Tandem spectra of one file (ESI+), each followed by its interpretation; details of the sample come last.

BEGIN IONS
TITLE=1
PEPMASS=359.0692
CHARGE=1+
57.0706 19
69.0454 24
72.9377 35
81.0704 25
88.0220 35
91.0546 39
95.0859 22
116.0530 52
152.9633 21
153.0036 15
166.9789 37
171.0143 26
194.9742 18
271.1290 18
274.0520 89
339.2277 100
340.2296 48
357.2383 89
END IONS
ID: Fragments with one fitting formula: 95.0859 C7H11+, 91.0546 C7H7+, 81.0704 C6H9+, 69.0454 C3H5N2+, 57.0706 C4H9+. Possible markers: 91.0546 (benzyl or tropylium). Eluted at 184 s.

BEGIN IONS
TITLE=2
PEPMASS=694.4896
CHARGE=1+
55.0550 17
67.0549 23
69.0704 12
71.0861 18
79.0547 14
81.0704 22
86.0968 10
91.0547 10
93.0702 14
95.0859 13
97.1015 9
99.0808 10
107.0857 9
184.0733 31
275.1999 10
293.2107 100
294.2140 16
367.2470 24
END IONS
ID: Fragments with one fitting formula: 107.0857 C8H11+, 99.0808 C6H11O+, 97.1015 C7H13+, 95.0859 C7H11+, 93.0702 C7H9+, 91.0547 C7H7+, 86.0968 C5H12N+, 81.0704 C6H9+, 79.0547 C6H7+, 71.0861 C5H11+, 69.0704 C5H9+, 67.0549 C5H7+, 55.0550 C4H7+. Eluted at 182 s.

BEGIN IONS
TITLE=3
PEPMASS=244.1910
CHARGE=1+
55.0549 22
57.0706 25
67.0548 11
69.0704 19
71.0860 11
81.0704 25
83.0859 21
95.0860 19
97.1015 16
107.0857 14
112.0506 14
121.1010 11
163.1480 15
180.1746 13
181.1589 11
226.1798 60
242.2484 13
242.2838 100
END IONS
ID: Ion formula C13H26NO3+; adduct and structure open. Confidence 0.99. Eluted at 189 s.
Peaks: 226.1798 C13H24NO2+ (loss of H2O) | 181.1589 C12H21O+ (loss of CH5NO2) | 180.1746 C12H22N+ (loss of CH2O2 + H2O) | 163.1480 C12H19+ (loss of CH7NO3) | 121.1010 C9H13+ | 107.0857 C8H11+ | 97.1015 C7H13+ | 95.0860 C7H11+ | 83.0859 C6H11+ | 81.0704 C6H9+ | 71.0860 C5H11+ | 69.0704 C5H9+ | 67.0548 C5H7+ | 57.0706 C4H9+ | 55.0549 C4H7+

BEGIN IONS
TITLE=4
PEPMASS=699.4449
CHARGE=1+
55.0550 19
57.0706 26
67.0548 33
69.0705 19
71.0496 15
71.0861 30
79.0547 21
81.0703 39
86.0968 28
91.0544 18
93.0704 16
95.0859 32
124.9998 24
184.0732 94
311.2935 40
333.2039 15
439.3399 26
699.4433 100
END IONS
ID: Fragments with one fitting formula: 95.0859 C7H11+, 93.0704 C7H9+, 91.0544 C7H7+, 86.0968 C5H12N+, 81.0703 C6H9+, 79.0547 C6H7+, 71.0861 C5H11+, 71.0496 C4H7O+, 69.0705 C5H9+, 67.0548 C5H7+, 57.0706 C4H9+, 55.0550 C4H7+. Possible markers: 91.0544 (benzyl or tropylium). Eluted at 179 s.

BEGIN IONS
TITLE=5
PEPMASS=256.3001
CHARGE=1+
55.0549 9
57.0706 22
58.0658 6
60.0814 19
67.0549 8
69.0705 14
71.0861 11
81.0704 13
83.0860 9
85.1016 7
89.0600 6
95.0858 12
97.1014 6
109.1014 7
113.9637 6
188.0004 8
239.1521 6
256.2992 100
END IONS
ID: Ion formula C17H38N+; adduct and structure open. Eluted at 189 s.

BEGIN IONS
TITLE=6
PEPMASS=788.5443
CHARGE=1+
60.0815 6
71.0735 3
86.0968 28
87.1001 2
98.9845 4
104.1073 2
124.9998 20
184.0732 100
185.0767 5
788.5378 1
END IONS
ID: Likely the lipid PS 36:2 (C42H78NO10P, [M+H]+). Confidence 0.85. Eluted at 184 s.
Peaks: 788.5378 C42H79NO10P+ (precursor) | 184.0732 C5H15NO4P+ | 124.9998 C2H6O4P+ | 86.0968 C5H12N+ | 60.0815 C3H10N+

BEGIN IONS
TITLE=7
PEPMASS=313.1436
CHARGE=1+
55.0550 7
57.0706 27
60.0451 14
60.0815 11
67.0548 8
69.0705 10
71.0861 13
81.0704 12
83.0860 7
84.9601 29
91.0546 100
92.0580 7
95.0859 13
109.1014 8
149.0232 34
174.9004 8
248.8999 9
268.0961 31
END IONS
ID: [M+H]+ of C19H20O4; a weak lead is Benzyl butyl phthalate, CCCCOC(=O)c1ccccc1C(=O)OCc1ccccc1 or something close to it. Class: Benzene and substituted derivatives. Confidence 0.69. Eluted at 174 s.
Ranked candidates for C19H20O4 [M+H]+: Benzyl butyl phthalate, CCCCOC(=O)c1ccccc1C(=O)OCc1ccccc1 0.34 | something else 0.66
Peaks: 149.0232 C8H5O3+ | 109.1014 C8H13+ | 95.0859 C7H11+ | 91.0546 C7H7+ | 83.0860 C6H11+ | 81.0704 C6H9+ | 71.0861 C5H11+ | 69.0705 C5H9+ | 67.0548 C5H7+ | 57.0706 C4H9+ | 55.0550 C4H7+

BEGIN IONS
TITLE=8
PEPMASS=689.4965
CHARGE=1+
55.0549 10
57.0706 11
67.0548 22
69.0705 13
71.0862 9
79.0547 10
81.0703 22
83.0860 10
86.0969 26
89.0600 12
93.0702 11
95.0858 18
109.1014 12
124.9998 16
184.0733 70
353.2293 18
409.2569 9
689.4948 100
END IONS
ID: Fragments with one fitting formula: 109.1014 C8H13+, 95.0858 C7H11+, 93.0702 C7H9+, 89.0600 C4H9O2+, 86.0969 C5H12N+, 83.0860 C6H11+, 81.0703 C6H9+, 79.0547 C6H7+, 71.0862 C5H11+, 69.0705 C5H9+, 67.0548 C5H7+, 57.0706 C4H9+, 55.0549 C4H7+. Possible markers: 89.0600 (polyethylene glycol unit). Eluted at 181 s.

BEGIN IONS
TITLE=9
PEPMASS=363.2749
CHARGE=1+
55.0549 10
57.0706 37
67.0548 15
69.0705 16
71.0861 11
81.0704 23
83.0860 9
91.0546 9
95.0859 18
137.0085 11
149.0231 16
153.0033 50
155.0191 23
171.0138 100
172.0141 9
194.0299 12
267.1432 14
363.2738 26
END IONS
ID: Fragments with one fitting formula: 95.0859 C7H11+, 91.0546 C7H7+, 83.0860 C6H11+, 81.0704 C6H9+, 71.0861 C5H11+, 69.0705 C5H9+, 67.0548 C5H7+, 57.0706 C4H9+, 55.0549 C4H7+. Eluted at 178 s.

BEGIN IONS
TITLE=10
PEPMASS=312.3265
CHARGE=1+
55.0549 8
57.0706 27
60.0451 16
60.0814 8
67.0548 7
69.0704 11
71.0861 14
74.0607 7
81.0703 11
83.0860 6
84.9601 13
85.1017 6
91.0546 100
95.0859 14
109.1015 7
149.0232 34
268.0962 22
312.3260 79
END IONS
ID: Ion C20H42NO+, likely [M+H]+ of C20H41NO; structure open. Eluted at 176 s.

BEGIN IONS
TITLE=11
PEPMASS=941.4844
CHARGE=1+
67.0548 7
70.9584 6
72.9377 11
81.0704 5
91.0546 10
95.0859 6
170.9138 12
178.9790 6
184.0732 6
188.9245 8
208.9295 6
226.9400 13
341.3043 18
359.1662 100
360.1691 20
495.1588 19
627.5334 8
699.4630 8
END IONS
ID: Fragments with one fitting formula: 95.0859 C7H11+, 91.0546 C7H7+, 81.0704 C6H9+, 67.0548 C5H7+. Eluted at 186 s.

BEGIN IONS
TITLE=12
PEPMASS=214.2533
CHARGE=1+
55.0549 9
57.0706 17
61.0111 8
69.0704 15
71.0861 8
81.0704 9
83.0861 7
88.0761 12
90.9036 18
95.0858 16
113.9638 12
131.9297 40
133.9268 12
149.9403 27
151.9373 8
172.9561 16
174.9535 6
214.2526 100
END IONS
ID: Ion formula probably C14H32N+. Eluted at 176 s.

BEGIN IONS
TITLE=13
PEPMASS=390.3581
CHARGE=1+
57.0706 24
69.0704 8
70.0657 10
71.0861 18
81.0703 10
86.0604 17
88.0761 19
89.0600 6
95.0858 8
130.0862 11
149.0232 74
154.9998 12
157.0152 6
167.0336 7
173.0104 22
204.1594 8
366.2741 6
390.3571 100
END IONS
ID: Ion formula probably C22H48NO4+. Another ion of the same compound would help confirm this. Confidence 0.54. Eluted at 188 s.
Peaks: 390.3571 C22H48NO4+ (precursor) | 204.1594 C10H22NO3+ | 130.0862 C6H12NO2+ | 95.0858 C7H11+ | 88.0761 C4H10NO+ | 86.0604 C4H8NO+ | 81.0703 C6H9+ | 71.0861 C5H11+ | 70.0657 C4H8N+ | 69.0704 C5H9+ | 57.0706 C4H9+

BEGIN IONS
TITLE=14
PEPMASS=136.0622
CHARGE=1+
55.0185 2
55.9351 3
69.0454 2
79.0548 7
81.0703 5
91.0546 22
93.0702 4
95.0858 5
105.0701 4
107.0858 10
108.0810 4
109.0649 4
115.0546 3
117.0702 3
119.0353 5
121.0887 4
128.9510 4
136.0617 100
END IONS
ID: Ion formula probably C5H6N5+. Eluted at 179 s.

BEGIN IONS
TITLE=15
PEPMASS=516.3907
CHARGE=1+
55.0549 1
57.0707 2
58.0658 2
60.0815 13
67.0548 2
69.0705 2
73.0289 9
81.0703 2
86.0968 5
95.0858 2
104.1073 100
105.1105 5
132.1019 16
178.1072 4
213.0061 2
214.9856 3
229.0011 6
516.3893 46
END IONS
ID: [M+H]+ of C28H53NO7; a weak lead is LDGCC 18:1, CCCCCCCCC=CCCCCCCCC(=O)OCC(O)COC(OCC[N+](C)(C)C)C(=O)[O-] or something close to it. Confidence 0.61. Eluted at 186 s.
Ranked candidates for C28H53NO7 [M+H]+: LDGCC 18:1, CCCCCCCCC=CCCCCCCCC(=O)OCC(O)COC(OCC[N+](C)(C)C)C(=O)[O-] 0.61 | something else 0.39
Peaks: 516.3893 C28H54NO7+ (precursor) | 178.1072 C7H16NO4+ | 132.1019 C6H14NO2+ | 104.1073 C5H14NO+ | 86.0968 C5H12N+ | 73.0289 C3H5O2+ | 60.0815 C3H10N+

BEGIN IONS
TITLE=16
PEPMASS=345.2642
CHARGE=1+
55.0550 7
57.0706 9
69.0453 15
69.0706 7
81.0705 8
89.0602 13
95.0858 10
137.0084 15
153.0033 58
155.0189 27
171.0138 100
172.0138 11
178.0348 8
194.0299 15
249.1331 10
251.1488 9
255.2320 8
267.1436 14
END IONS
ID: Fragments with one fitting formula: 95.0858 C7H11+, 89.0602 C4H9O2+, 81.0705 C6H9+, 69.0706 C5H9+, 69.0453 C3H5N2+, 57.0706 C4H9+, 55.0550 C4H7+. Eluted at 185 s.

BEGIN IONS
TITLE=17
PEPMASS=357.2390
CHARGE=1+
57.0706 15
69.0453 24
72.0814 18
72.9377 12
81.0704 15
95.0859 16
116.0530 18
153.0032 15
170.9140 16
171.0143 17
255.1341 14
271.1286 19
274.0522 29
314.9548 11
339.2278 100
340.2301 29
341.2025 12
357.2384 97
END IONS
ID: Ion formula probably C18H33N2O5+. Confidence 0.67. Eluted at 185 s.
Peaks: 357.2384 C18H33N2O5+ (precursor) | 339.2278 C18H31N2O4+ (loss of H2O) | 271.1286 C12H19N2O5+ (loss of C6H14) | 255.1341 C12H19N2O4+ | 95.0859 C7H11+ | 81.0704 C6H9+ | 72.0814 C4H10N+ | 69.0453 C3H5N2+ | 57.0706 C4H9+

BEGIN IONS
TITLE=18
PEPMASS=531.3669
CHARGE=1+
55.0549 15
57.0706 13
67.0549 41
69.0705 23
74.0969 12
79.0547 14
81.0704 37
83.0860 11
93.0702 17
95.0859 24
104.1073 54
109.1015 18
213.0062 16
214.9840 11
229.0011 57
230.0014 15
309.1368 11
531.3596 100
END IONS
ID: Fragments with one fitting formula: 109.1015 C8H13+, 104.1073 C5H14NO+, 95.0859 C7H11+, 93.0702 C7H9+, 83.0860 C6H11+, 81.0704 C6H9+, 79.0547 C6H7+, 74.0969 C4H12N+, 69.0705 C5H9+, 67.0549 C5H7+, 57.0706 C4H9+, 55.0549 C4H7+. Possible markers: 104.1073 (choline). Eluted at 188 s.

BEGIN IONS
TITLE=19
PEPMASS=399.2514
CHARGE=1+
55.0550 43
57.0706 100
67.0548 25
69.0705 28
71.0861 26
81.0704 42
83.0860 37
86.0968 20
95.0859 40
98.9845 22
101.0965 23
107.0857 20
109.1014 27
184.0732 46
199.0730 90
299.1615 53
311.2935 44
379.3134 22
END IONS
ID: Fragments with one fitting formula: 109.1014 C8H13+, 107.0857 C8H11+, 101.0965 C6H13O+, 95.0859 C7H11+, 86.0968 C5H12N+, 83.0860 C6H11+, 81.0704 C6H9+, 71.0861 C5H11+, 69.0705 C5H9+, 67.0548 C5H7+, 57.0706 C4H9+, 55.0550 C4H7+. Eluted at 183 s.

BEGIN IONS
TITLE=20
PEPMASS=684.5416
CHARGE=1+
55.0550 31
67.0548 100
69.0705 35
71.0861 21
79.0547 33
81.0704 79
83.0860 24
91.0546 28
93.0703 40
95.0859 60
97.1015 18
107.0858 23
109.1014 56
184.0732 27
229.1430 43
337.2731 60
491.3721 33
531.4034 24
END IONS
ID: Ion formula probably C39H74NO8+. Eluted at 184 s.
Peaks: 337.2731 C21H37O3+ | 229.1430 C12H21O4+ | 184.0732 C9H12O4+• | 109.1014 C8H13+ | 107.0858 C8H11+ | 97.1015 C7H13+ | 95.0859 C7H11+ | 93.0703 C7H9+ | 91.0546 C7H7+ | 83.0860 C6H11+ | 81.0704 C6H9+ | 79.0547 C6H7+ | 71.0861 C5H11+ | 69.0705 C5H9+ | 67.0548 C5H7+ | 55.0550 C4H7+

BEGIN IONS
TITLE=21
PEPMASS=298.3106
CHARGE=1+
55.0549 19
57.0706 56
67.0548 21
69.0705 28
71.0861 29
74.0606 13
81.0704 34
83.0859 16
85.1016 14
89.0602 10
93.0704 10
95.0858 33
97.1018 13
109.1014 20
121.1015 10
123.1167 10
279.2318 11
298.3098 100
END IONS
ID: Ion C19H40NO+, likely [M+H]+ of C19H39NO; structure open. Confidence 0.78. Eluted at 177 s.
Peaks: 298.3098 C19H40NO+ (precursor) | 123.1167 C9H15+ | 121.1015 C9H13+ | 109.1014 C8H13+ | 97.1018 C7H13+ | 95.0858 C7H11+ | 93.0704 C7H9+ | 85.1016 C6H13+ | 83.0859 C6H11+ | 81.0704 C6H9+ | 74.0606 C3H8NO+ | 71.0861 C5H11+ | 69.0705 C5H9+ | 67.0548 C5H7+ | 57.0706 C4H9+ | 55.0549 C4H7+

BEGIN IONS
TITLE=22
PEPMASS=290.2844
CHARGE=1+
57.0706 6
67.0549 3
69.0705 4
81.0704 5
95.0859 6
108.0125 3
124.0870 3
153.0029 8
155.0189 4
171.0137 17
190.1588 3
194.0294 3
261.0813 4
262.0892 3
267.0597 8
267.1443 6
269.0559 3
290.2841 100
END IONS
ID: Fragments with one fitting formula: 95.0859 C7H11+, 81.0704 C6H9+, 69.0705 C5H9+, 67.0549 C5H7+, 57.0706 C4H9+. Eluted at 186 s.

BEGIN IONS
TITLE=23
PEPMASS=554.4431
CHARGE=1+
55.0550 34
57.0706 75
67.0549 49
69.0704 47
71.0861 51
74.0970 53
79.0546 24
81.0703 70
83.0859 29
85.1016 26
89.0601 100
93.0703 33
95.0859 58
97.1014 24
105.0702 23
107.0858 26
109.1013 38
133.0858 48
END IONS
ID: Fragments with one fitting formula: 109.1013 C8H13+, 107.0858 C8H11+, 105.0702 C8H9+, 97.1014 C7H13+, 95.0859 C7H11+, 93.0703 C7H9+, 89.0601 C4H9O2+, 85.1016 C6H13+, 83.0859 C6H11+, 81.0703 C6H9+, 79.0546 C6H7+, 74.0970 C4H12N+, 71.0861 C5H11+, 69.0704 C5H9+, 67.0549 C5H7+, 57.0706 C4H9+, 55.0550 C4H7+. Possible markers: 89.0601 (polyethylene glycol unit). Eluted at 190 s.

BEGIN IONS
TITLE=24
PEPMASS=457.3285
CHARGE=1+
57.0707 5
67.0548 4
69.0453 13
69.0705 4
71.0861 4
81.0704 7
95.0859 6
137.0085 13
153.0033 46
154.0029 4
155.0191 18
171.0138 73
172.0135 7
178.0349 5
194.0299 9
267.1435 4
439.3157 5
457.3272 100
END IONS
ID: Fragments with one fitting formula: 95.0859 C7H11+, 81.0704 C6H9+, 71.0861 C5H11+, 69.0705 C5H9+, 69.0453 C3H5N2+, 67.0548 C5H7+, 57.0707 C4H9+. Eluted at 180 s.

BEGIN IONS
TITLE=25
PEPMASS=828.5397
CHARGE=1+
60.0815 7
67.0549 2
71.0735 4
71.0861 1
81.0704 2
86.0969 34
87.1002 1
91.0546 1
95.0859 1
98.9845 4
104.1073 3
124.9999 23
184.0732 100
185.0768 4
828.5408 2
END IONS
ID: Ion formula probably C44H79NO11P+. Class: Glycerophospholipids. Confidence 0.87. Eluted at 184 s.
Peaks: 828.5408 C44H79NO11P+ (precursor) | 184.0732 C5H15NO4P+ | 124.9999 C2H6O4P+ | 86.0969 C5H12N+ | 60.0815 C3H10N+

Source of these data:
MS platform: Q Exactive Plus
Study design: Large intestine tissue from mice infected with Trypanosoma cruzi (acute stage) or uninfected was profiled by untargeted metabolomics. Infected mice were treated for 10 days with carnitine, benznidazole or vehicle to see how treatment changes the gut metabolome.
Sample metadata: run type: standard; method: C8 reverse phase, positive mode ddMS2, Q Exactive Plus
Dataset: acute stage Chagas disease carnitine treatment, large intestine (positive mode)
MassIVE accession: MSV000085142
